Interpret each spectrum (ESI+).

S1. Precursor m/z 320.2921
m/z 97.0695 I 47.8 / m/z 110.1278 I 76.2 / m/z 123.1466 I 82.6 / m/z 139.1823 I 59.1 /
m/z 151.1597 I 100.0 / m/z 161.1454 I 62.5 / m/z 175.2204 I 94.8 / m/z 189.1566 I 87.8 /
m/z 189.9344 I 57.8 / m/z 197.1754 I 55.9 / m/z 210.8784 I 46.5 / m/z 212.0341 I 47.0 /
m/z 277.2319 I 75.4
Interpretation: Ion formula probably C21H38NO+. This scan alone may not settle the call. Much of the strong signal is not assigned to this ion. RT 1927 s.

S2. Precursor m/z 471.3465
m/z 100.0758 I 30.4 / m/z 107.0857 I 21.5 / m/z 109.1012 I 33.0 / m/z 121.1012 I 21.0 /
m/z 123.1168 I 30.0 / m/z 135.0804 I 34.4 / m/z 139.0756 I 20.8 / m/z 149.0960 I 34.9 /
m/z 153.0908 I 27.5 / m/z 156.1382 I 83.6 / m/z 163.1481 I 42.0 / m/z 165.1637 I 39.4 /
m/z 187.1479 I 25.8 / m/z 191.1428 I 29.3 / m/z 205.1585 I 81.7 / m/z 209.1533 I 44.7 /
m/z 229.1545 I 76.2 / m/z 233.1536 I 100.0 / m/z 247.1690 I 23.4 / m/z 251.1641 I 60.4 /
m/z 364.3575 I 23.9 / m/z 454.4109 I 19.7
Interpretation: C30H47O4+; most likely C30H46O4 as [M+H]+. No structure assigned. RT 1945 s.
Possible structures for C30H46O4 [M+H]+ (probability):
- 0.28 enoxolone, CC1(C(=O)O)CCC2(C)CCC3(C)C(=CC(=O)C4C5(C)CCC(O)C(C)(C)C5CCC43C)C2C1
- 0.09 C=C1CCC(CC=C(C)CCC=C(CCC=C(C)C)C(=O)O)C(C)(C)C1CCC(C)=CC(=O)O
- 0.03 Obtusilin, CC1CCC2(C(=O)O)CCC3(C)C(=CC(=O)C4C5(C)CCC(O)C(C)(C)C5CCC43C)C2C1C
- 0.60 none of these
Fragment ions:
- m/z 107.0857 C8H11+
- m/z 109.1012 C8H13+
- m/z 121.1012 C9H13+
- m/z 123.1168 C9H15+
- m/z 135.0804 C9H11O+
- m/z 139.0756 C8H11O2+
- m/z 149.0960 C10H13O+
- m/z 153.0908 C9H13O2+
- m/z 163.1481 C12H19+
- m/z 165.1637 C12H21+
- m/z 187.1479 C14H19+
- m/z 191.1428 C13H19O+
- m/z 205.1585 C14H21O+
- m/z 209.1533 C13H21O2+
- m/z 233.1536 C15H21O2+
- m/z 247.1690 C16H23O2+
- m/z 251.1641 C15H23O3+

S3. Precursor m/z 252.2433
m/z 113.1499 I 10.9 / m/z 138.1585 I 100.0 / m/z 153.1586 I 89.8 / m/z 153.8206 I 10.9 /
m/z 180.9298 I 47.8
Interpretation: Ion formula C15H30N3+; adduct and structure open. This scan alone may not settle the call. Much of the strong signal is not assigned to this ion. RT 1917 s.

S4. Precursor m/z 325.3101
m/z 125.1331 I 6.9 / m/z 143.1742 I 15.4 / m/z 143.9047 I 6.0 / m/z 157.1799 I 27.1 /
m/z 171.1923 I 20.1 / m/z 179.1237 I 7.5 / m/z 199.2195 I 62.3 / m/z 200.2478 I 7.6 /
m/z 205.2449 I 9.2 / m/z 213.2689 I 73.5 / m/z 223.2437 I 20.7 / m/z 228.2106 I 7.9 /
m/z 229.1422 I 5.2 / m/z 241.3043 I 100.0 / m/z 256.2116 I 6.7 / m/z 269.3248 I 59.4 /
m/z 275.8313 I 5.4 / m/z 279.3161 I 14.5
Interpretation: Ion formula C21H41O2+; adduct and structure open. This scan alone may not settle the call. Much of the strong signal is not assigned to this ion. RT 1915 s.

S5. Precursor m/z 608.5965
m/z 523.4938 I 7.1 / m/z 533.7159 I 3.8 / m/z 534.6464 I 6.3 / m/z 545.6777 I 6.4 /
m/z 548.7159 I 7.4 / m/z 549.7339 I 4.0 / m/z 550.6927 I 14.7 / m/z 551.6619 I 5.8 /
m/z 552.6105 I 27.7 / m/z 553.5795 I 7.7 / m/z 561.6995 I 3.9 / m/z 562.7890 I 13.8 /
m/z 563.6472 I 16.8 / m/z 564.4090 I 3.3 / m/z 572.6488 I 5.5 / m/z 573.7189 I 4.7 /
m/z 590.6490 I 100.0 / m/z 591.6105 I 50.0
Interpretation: Ion formula probably C39H78NO3+. This scan alone may not settle the call. Much of the strong signal is not assigned to this ion. RT 1923 s.

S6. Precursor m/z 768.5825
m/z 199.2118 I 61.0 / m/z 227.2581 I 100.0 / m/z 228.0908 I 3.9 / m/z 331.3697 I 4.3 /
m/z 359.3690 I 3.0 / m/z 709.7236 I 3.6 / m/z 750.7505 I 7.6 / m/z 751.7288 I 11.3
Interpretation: Ion formula probably C40H82NO12+. This scan alone may not settle the call. Much of the strong signal is not assigned to this ion. RT 1913 s.

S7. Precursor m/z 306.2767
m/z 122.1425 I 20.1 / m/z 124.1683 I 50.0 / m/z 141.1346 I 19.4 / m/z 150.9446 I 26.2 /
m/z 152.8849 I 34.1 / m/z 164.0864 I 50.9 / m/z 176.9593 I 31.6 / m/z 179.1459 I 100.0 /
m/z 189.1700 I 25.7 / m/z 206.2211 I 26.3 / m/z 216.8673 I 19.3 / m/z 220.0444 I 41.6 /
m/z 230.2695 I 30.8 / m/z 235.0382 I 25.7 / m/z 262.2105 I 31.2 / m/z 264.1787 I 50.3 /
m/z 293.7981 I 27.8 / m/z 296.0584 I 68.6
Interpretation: Ion formula probably C18H37NNaO+. Another ion of the same compound would help confirm this. Much of the strong signal is not assigned to this ion. RT 1916 s.

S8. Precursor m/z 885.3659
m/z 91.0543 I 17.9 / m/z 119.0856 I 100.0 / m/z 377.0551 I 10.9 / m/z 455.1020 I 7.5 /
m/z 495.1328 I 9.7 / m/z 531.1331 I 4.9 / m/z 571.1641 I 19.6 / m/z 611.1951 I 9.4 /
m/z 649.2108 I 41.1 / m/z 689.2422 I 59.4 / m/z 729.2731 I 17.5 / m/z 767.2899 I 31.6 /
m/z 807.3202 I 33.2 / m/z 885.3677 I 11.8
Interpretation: Tentatively CC(C)(c1ccccc1)c1ccc(OP2(=O)OCC3(CO2)COP(=O)(Oc2ccc(C(C)(C)c4ccccc4)cc2C(C)(C)c2ccccc2)OC3)c(C(C)(C)c2ccccc2)c1 (C53H58O8P2, [M+H]+). RT 1920 s.
Possible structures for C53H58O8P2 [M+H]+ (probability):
- 0.70 CC(C)(c1ccccc1)c1ccc(OP2(=O)OCC3(CO2)COP(=O)(Oc2ccc(C(C)(C)c4ccccc4)cc2C(C)(C)c2ccccc2)OC3)c(C(C)(C)c2ccccc2)c1
- 0.30 none of these
Fragment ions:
- m/z 91.0543 C7H7+
- m/z 119.0856 C9H11+
- m/z 729.2731 C41H47O8P2+
- m/z 807.3202 C47H53O8P2+ (C6H6 lost)
- m/z 885.3677 C53H59O8P2+ (precursor)

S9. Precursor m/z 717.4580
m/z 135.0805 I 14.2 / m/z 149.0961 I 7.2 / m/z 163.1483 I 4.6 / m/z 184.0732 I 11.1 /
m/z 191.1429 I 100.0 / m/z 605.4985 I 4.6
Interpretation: Likely Antioxidant TH-1790, Cc1cc(C(C)(C)C)c(O)c(C)c1Cn1c(=O)n(Cc2c(C)cc(C(C)(C)C)c(O)c2C)c(=O)n(Cc2c(C)cc(C(C)(C)C)c(O)c2C)c1=O (C42H57N3O6, [M+NH4]+). RT 1916 s.
Possible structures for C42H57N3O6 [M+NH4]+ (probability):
- 0.81 Antioxidant TH-1790, Cc1cc(C(C)(C)C)c(O)c(C)c1Cn1c(=O)n(Cc2c(C)cc(C(C)(C)C)c(O)c2C)c(=O)n(Cc2c(C)cc(C(C)(C)C)c(O)c2C)c1=O
- 0.19 none of these
Fragment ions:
- m/z 135.0805 C9H11O+
- m/z 149.0961 C10H13O+
- m/z 163.1483 C12H19+
- m/z 191.1429 C13H19O+ (*Cc1c(C)cc(C(C)(C)C)c(O)c1C)

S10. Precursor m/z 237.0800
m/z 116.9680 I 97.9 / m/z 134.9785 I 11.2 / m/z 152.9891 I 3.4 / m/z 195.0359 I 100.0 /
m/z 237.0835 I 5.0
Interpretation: Likely calcium adduct ion: CaC8H21O3S+. RT 1932 s.

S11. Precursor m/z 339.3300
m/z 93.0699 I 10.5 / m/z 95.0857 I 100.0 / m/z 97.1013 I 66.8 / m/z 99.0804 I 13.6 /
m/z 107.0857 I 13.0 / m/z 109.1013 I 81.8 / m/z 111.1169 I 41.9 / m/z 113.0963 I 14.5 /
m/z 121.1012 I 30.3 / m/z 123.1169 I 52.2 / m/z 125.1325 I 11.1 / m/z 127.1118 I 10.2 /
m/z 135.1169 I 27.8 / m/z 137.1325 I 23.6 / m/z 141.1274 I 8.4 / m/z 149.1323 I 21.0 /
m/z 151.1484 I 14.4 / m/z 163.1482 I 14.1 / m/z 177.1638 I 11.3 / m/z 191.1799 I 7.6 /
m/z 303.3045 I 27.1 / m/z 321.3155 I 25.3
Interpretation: Fragments with one fitting formula: 137.1325 C10H17+, 135.1169 C10H15+, 125.1325 C9H17+, 123.1169 C9H15+, 121.1012 C9H13+, 111.1169 C8H15+, 109.1013 C8H13+, 107.0857 C8H11+, 97.1013 C7H13+, 95.0857 C7H11+, 93.0699 C7H9+. RT 1949 s.

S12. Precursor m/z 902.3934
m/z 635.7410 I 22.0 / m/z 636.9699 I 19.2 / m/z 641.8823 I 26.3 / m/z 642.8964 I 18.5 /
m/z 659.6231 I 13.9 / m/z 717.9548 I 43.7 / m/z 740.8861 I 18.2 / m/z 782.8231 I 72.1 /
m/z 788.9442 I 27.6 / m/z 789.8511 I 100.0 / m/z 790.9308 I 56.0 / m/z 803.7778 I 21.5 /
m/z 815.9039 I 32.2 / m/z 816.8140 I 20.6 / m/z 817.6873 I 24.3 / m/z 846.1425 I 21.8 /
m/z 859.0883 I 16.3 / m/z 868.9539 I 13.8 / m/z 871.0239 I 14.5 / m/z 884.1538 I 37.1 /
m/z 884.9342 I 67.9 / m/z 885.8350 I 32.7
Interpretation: Ion formula probably C53H62NO8P2+. Another ion of the same compound would help confirm this. Much of the strong signal is not assigned to this ion. RT 1927 s.

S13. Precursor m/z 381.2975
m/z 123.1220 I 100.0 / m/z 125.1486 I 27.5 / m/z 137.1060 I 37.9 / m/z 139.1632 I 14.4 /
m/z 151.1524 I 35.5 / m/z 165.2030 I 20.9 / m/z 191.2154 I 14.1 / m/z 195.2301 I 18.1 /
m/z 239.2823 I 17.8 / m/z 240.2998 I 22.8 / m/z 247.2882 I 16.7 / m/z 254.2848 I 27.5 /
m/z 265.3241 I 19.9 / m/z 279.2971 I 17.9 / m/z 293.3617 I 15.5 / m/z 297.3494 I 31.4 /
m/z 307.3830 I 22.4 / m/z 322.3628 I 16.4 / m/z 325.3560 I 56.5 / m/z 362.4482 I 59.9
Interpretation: Ion formula probably C21H42NaO4+. This scan alone may not settle the call. RT 1922 s.

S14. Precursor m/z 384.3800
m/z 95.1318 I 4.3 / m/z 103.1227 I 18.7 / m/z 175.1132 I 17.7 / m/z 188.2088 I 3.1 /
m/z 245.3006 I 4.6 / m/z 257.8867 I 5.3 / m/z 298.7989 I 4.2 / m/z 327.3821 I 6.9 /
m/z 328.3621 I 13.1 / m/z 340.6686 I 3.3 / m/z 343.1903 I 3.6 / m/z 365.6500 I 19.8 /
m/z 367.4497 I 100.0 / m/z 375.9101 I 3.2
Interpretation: Ion formula probably C24H50NO2+. This scan alone may not settle the call. Much of the strong signal is not assigned to this ion. RT 1918 s.

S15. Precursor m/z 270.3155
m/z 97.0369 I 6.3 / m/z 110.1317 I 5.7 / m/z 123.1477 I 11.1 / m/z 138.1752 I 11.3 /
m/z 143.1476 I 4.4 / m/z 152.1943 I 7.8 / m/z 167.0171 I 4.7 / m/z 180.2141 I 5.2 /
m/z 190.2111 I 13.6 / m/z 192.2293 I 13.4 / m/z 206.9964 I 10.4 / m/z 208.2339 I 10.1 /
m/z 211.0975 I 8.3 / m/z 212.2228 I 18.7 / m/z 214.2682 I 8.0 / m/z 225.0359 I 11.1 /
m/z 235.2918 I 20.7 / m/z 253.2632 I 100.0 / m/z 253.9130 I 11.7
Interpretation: Ion formula probably C18H40N+. This scan alone may not settle the call. Much of the strong signal is not assigned to this ion. RT 1918 s.

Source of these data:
Organism or sample type: Homo sapiens
Mass spectrometer: LTQ Orbitrap Velos
Study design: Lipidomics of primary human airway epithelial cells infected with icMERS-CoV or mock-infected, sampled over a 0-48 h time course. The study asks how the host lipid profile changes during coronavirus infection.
Time: 24 h
Material: primary human airway epithelial cells
Treatment: mock infection
Method: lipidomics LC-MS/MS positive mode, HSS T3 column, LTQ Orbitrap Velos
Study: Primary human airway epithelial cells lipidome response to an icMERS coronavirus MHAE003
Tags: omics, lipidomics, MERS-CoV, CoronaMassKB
